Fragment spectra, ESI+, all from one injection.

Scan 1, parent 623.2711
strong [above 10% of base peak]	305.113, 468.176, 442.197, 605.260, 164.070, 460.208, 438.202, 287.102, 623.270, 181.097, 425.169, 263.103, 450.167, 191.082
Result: Likely formula C32H38N4O9 ([M+H]+, ion C32H39N4O9+). Eluted at 4.4 min.
Annotated peaks: 623.270 C32H39N4O9+ (precursor) | 605.260 C32H37N4O8+ (H2O lost) | 468.176 C24H26N3O7+ | 460.208 C23H30N3O7+ | 450.167 C24H24N3O6+ | 442.197 C23H28N3O6+ | 438.202 C24H28N3O5+ | 305.113 C15H17N2O5+ | 287.102 C15H15N2O4+ | 263.103 C13H15N2O4+ | 191.082 C10H11N2O2+ | 181.097 C9H13N2O2+ | 164.070 C9H10NO2+

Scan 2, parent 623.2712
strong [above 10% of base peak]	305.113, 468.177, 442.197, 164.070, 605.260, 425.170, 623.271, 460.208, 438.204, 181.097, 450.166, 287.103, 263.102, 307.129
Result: Likely formula C32H38N4O9 ([M+H]+, ion C32H39N4O9+). Eluted at 4.5 min.
Annotated peaks: 623.271 C32H39N4O9+ (precursor) | 605.260 C32H37N4O8+ (H2O lost) | 468.177 C24H26N3O7+ | 460.208 C23H30N3O7+ | 450.166 C24H24N3O6+ | 442.197 C23H28N3O6+ | 438.204 C24H28N3O5+ | 425.170 C23H25N2O6+ | 307.129 C15H19N2O5+ | 305.113 C15H17N2O5+ | 287.103 C15H15N2O4+ | 263.102 C13H15N2O4+ | 181.097 C9H13N2O2+ | 164.070 C9H10NO2+

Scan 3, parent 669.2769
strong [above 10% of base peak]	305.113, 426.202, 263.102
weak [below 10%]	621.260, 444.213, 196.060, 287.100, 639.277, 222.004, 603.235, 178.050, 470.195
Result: Ion formula probably C33H41N4O11+. This ion alone may not settle the call. Eluted at 4.5 min.
Annotated peaks: 444.213 C23H30N3O6+ | 426.202 C23H28N3O5+ | 305.113 C15H17N2O5+ | 263.102 C13H15N2O4+ | 196.060 C9H10NO4+ | 178.050 C9H8NO3+

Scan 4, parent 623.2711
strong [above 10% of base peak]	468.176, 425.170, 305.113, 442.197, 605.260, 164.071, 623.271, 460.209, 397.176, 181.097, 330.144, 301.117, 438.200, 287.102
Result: Likely formula C32H38N4O9 ([M+H]+, ion C32H39N4O9+). Eluted at 4.5 min.
Annotated peaks: 623.271 C32H39N4O9+ (precursor) | 605.260 C32H37N4O8+ (H2O lost) | 468.176 C24H26N3O7+ | 460.209 C23H30N3O7+ | 442.197 C23H28N3O6+ | 438.200 C21H30N2O8+• | 425.170 C23H25N2O6+ | 397.176 C22H25N2O5+ | 330.144 C17H20N3O4+ | 305.113 C15H17N2O5+ | 301.117 C16H17N2O4+ | 287.102 C15H15N2O4+ | 181.097 C9H13N2O2+ | 164.071 C9H10NO2+

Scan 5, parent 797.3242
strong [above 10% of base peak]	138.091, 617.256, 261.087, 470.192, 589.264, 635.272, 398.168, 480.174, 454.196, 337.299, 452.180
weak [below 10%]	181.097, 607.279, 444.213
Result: Neutral losses: C6H10O5 to 635.272. Eluted at 4.5 min.

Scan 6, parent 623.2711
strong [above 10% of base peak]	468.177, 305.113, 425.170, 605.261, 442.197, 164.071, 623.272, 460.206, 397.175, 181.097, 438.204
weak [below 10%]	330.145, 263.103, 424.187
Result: Likely formula C32H38N4O9 ([M+H]+, ion C32H39N4O9+). Eluted at 4.5 min.
Annotated peaks: 623.272 C32H39N4O9+ (precursor) | 605.261 C32H37N4O8+ (H2O lost) | 468.177 C24H26N3O7+ | 460.206 C23H30N3O7+ | 442.197 C23H28N3O6+ | 438.204 C24H28N3O5+ | 425.170 C23H25N2O6+ | 424.187 C23H26N3O5+ | 397.175 C22H25N2O5+ | 330.145 C17H20N3O4+ | 305.113 C15H17N2O5+ | 263.103 C13H15N2O4+ | 181.097 C9H13N2O2+ | 164.071 C9H10NO2+

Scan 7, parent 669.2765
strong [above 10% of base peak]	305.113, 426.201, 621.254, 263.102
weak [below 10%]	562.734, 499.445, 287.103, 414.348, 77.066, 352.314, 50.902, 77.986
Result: Ion formula probably C32H45O15+. This scan alone may not settle the call. Some main peaks are unassigned, so the spectrum may be mixed. Eluted at 4.5 min.

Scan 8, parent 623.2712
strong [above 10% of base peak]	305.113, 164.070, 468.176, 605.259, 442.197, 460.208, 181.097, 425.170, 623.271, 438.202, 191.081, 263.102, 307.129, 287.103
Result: Likely formula C32H38N4O9 ([M+H]+, ion C32H39N4O9+). Eluted at 4.5 min.
Annotated peaks: 623.271 C32H39N4O9+ (precursor) | 605.259 C32H37N4O8+ (H2O lost) | 468.176 C24H26N3O7+ | 460.208 C23H30N3O7+ | 442.197 C23H28N3O6+ | 438.202 C24H28N3O5+ | 425.170 C23H25N2O6+ | 307.129 C15H19N2O5+ | 305.113 C15H17N2O5+ | 287.103 C15H15N2O4+ | 263.102 C13H15N2O4+ | 191.081 C10H11N2O2+ | 181.097 C9H13N2O2+ | 164.070 C9H10NO2+

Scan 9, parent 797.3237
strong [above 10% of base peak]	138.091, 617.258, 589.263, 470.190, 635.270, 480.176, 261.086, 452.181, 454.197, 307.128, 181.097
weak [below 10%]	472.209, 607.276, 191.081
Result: Neutral losses: C6H10O5 to 635.270. Eluted at 4.6 min.

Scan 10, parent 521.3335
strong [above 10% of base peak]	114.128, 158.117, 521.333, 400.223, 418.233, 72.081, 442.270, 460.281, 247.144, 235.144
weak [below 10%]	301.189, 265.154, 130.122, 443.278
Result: Ion formula probably C26H49O10+. This scan alone may not settle the call. Some main peaks are unassigned, so the spectrum may be mixed. Eluted at 4.6 min.

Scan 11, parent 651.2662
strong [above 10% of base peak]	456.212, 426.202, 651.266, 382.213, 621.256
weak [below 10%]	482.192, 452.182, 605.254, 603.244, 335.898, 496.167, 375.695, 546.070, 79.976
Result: Ion formula probably C33H39N4O10+. This scan alone may not settle the call. Eluted at 4.6 min.
Annotated peaks: 651.266 C33H39N4O10+ (precursor) | 621.256 C32H37N4O9+ (CH2O lost) | 482.192 C25H28N3O7+ | 456.212 C24H30N3O6+ | 426.202 C23H28N3O5+ | 382.213 C22H28N3O3+

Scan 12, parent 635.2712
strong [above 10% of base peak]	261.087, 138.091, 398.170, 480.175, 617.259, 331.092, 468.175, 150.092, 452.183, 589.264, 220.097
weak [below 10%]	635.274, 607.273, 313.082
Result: Likely formula C33H38N4O9 ([M+H]+, ion C33H39N4O9+). Eluted at 4.6 min.
Annotated peaks: 635.274 C33H39N4O9+ (precursor) | 617.259 C33H37N4O8+ (H2O lost) | 589.264 C32H37N4O7+ (CH2O2 lost) | 480.175 C25H26N3O7+ | 468.175 C24H26N3O7+ | 452.183 C24H26N3O6+ | 398.170 C21H24N3O5+ | 331.092 C16H15N2O6+ | 313.082 C16H13N2O5+ | 261.087 C13H13N2O4+ | 220.097 C12H14NO3+ | 150.092 C9H12NO+ | 138.091 C8H12NO+

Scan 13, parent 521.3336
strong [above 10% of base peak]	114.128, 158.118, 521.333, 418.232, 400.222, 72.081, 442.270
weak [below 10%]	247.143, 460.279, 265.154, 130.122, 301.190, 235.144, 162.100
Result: Ion formula probably C26H49O10+. This scan alone may not settle the call. Some main peaks are unassigned, so the spectrum may be mixed. Eluted at 4.6 min.

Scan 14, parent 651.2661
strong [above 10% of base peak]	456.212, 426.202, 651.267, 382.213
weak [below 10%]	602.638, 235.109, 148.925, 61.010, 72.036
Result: Ion formula probably C33H39N4O10+. This scan alone may not settle the call. Eluted at 4.6 min.
Annotated peaks: 651.267 C33H39N4O10+ (precursor) | 456.212 C24H30N3O6+ | 426.202 C23H28N3O5+ | 382.213 C22H28N3O3+ | 235.109 C12H15N2O3+

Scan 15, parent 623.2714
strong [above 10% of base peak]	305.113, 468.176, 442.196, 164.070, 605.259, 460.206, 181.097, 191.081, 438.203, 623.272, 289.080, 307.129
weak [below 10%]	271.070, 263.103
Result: Likely formula C32H38N4O9 ([M+H]+, ion C32H39N4O9+). Eluted at 4.6 min.
Annotated peaks: 623.272 C32H39N4O9+ (precursor) | 605.259 C32H37N4O8+ (H2O lost) | 468.176 C24H26N3O7+ | 460.206 C23H30N3O7+ | 442.196 C23H28N3O6+ | 438.203 C24H28N3O5+ | 307.129 C15H19N2O5+ | 305.113 C15H17N2O5+ | 263.103 C13H15N2O4+ | 191.081 C10H11N2O2+ | 181.097 C9H13N2O2+ | 164.070 C9H10NO2+

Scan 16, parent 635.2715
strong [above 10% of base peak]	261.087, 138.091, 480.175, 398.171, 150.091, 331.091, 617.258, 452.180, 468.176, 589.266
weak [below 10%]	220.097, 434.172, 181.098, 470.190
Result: Likely formula C33H38N4O9 ([M+H]+, ion C33H39N4O9+). Likely class: Tetrapyrroles and derivatives. Eluted at 4.6 min.
Annotated peaks: 617.258 C33H37N4O8+ (H2O lost) | 589.266 C32H37N4O7+ (CH2O2 lost) | 480.175 C25H26N3O7+ | 468.176 C24H26N3O7+ | 452.180 C24H26N3O6+ | 434.172 C24H24N3O5+ | 398.171 C21H24N3O5+ | 331.091 C16H15N2O6+ | 261.087 C13H13N2O4+ | 220.097 C12H14NO3+ | 181.098 C9H13N2O2+ | 150.091 C9H12NO+ | 138.091 C8H12NO+

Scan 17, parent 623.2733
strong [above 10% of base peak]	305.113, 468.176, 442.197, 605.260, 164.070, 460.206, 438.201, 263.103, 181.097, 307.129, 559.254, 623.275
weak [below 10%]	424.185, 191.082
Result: Likely formula C32H38N4O9 ([M+H]+, ion C32H39N4O9+). Eluted at 4.6 min.
Annotated peaks: 623.275 C32H39N4O9+ (precursor) | 605.260 C32H37N4O8+ (H2O lost) | 559.254 C31H35N4O6+ (CH2O2 + H2O lost) | 468.176 C24H26N3O7+ | 460.206 C23H30N3O7+ | 442.197 C23H28N3O6+ | 307.129 C15H19N2O5+ | 305.113 C15H17N2O5+ | 263.103 C13H15N2O4+ | 191.082 C10H11N2O2+ | 181.097 C9H13N2O2+ | 164.070 C9H10NO2+

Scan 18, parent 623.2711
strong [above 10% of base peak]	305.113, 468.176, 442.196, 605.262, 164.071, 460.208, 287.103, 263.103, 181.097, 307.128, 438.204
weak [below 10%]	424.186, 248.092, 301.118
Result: Likely formula C32H38N4O9 ([M+H]+, ion C32H39N4O9+). Eluted at 4.6 min.
Annotated peaks: 605.262 C32H37N4O8+ (H2O lost) | 468.176 C24H26N3O7+ | 460.208 C23H30N3O7+ | 442.196 C23H28N3O6+ | 438.204 C24H28N3O5+ | 424.186 C23H26N3O5+ | 307.128 C15H19N2O5+ | 305.113 C15H17N2O5+ | 301.118 C16H17N2O4+ | 287.103 C15H15N2O4+ | 263.103 C13H15N2O4+ | 248.092 C13H14NO4+ | 181.097 C9H13N2O2+ | 164.071 C9H10NO2+

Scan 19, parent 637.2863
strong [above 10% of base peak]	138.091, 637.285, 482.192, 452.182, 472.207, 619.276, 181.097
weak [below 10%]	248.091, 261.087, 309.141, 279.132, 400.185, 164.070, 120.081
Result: Neutral losses: H2O to 619.276. By mass alone: 120.081 C8H10N+. Candidate ion formulas, none certain: C33H41N4O9+ (score 0.17, explains 88%). Eluted at 4.7 min.

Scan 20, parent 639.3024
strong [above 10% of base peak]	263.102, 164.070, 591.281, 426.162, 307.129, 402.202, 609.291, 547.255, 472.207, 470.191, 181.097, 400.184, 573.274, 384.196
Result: Neutral losses: CH2O to 609.291. Candidate ion formulas, none certain: C33H43N4O9+ (score 0.17, explains 100%). Eluted at 4.7 min.

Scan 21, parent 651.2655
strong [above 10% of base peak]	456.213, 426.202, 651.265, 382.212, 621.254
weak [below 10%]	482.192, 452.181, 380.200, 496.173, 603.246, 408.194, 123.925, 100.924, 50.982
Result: Ion formula probably C33H39N4O10+. This scan alone may not settle the call. Eluted at 4.8 min.
Annotated peaks: 651.265 C33H39N4O10+ (precursor) | 621.254 C32H37N4O9+ (CH2O lost) | 482.192 C25H28N3O7+ | 456.213 C24H30N3O6+ | 426.202 C23H28N3O5+ | 382.212 C22H28N3O3+

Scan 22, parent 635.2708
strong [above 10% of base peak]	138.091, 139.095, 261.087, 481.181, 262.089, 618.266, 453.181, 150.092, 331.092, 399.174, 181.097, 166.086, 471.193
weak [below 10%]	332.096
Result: Likely formula C33H38N4O9 ([M+H]+, ion C33H39N4O9+). Likely class: Tetrapyrroles and derivatives. This scan alone may not settle the call. Eluted at 4.8 min.
Annotated peaks: 618.266 C33H38N4O8+• | 471.193 C28H27N2O5+ | 453.181 C28H25N2O4+ | 399.174 C30H23O+ | 331.092 C16H15N2O6+ | 262.089 C5H16N3O9+ | 261.087 C13H13N2O4+ | 181.097 C9H13N2O2+ | 166.086 C9H12NO2+ | 150.092 C9H12NO+ | 138.091 C8H12NO+

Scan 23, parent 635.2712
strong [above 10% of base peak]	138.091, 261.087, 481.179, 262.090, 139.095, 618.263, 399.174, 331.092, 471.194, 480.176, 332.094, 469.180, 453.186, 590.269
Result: Likely formula C33H38N4O9 ([M+H]+, ion C33H39N4O9+). Likely class: Tetrapyrroles and derivatives. This scan alone may not settle the call. Eluted at 4.8 min.
Annotated peaks: 480.176 C25H26N3O7+ | 469.180 C31H23N3O2+• | 453.186 C21H29N2O9+ | 399.174 C30H23O+ | 332.094 C20H14NO4+ | 331.092 C16H15N2O6+ | 262.090 C5H16N3O9+ | 261.087 C13H13N2O4+ | 138.091 C8H12NO+

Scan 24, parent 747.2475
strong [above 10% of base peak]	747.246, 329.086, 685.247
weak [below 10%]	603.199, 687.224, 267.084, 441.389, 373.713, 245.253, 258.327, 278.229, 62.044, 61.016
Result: Ion formula probably C36H43O17+. This scan alone may not settle the call. Eluted at 4.8 min.
Annotated peaks: 747.246 C36H43O17+ (precursor) | 685.247 C35H41O14+ (CH2O3 lost) | 329.086 C14H17O9+

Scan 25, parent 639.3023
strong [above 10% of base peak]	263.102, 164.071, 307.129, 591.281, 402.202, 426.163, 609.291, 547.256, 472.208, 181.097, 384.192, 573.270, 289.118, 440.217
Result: Ion formula probably C30H48NaO13+. This ion alone may not settle the call. Eluted at 4.8 min.

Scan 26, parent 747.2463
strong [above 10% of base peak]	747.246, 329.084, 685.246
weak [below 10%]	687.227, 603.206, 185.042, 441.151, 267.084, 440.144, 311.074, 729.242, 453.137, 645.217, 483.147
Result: Tentatively COc1cc(C2OCC3C(c4cc(OC)c(OC5OC(COC(=O)CC(C)(O)CC(=O)O)C(O)C(O)C5O)c(OC)c4)OCC23)cc(OC)c1O or a related isomer (C34H44O17, [M+Na]+). Likely class: Lignan glycosides. Eluted at 4.9 min.
Candidates for C34H44O17 [M+Na]+, with the chance of each: COc1cc(C2OCC3C(c4cc(OC)c(OC5OC(COC(=O)CC(C)(O)CC(=O)O)C(O)C(O)C5O)c(OC)c4)OCC23)cc(OC)c1O 52% | not listed 48%
Annotated peaks: 747.246 C34H44NaO17+ (precursor) | 687.227 C32H40NaO15+ (C2H4O2 lost) | 685.246 C33H42NaO14+ (CH2O3 lost) | 483.147 C20H28NaO12+ | 453.137 C19H26NaO11+ | 441.151 C22H26NaO8+ | 440.144 C22H25NaO8+• | 329.084 C12H18NaO9+ | 311.074 C12H16NaO8+ | 267.084 C11H16NaO6+ | 185.042 C6H10NaO5+

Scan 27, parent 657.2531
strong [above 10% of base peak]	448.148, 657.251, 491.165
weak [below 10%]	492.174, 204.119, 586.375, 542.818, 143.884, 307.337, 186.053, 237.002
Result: Ion formula probably C32H42NaO13+. This scan alone may not settle the call. Eluted at 4.9 min.
Annotated peaks: 657.251 C32H42NaO13+ (precursor) | 448.148 C24H25NaO7+•

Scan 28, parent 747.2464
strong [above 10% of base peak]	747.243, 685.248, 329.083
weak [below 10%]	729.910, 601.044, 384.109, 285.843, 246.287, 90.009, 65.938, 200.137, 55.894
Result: Ion formula probably C34H44NaO17+. Eluted at 4.9 min.
Annotated peaks: 747.243 C34H44NaO17+ (precursor) | 685.248 C33H42NaO14+ (CH2O3 lost) | 329.083 C12H18NaO9+

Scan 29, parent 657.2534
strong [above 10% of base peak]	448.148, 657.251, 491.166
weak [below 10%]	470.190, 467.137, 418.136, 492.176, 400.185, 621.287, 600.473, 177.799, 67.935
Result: Ion formula probably C32H42NaO13+. This scan alone may not settle the call. Eluted at 4.9 min.
Annotated peaks: 657.251 C32H42NaO13+ (precursor) | 491.166 C26H28NaO8+ | 448.148 C24H25NaO7+•

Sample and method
Organism or sample type: Zamia pumila
Acquired on: Orbitrap Fusion
Run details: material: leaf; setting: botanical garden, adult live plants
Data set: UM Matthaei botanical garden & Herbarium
